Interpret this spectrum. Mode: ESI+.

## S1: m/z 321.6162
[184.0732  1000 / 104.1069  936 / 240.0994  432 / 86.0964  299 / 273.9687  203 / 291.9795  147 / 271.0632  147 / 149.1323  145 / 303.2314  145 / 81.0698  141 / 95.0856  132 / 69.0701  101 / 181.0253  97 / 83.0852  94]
By mass alone: 104.1069 C5H14NO+, 95.0856 C7H11+, 86.0964 C5H12N+, 83.0852 C6H11+, 81.0698 C6H9+, 69.0701 C5H9+. Retention time: 13.4 min.

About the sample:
Source: Homo sapiens
Material: serum
Method: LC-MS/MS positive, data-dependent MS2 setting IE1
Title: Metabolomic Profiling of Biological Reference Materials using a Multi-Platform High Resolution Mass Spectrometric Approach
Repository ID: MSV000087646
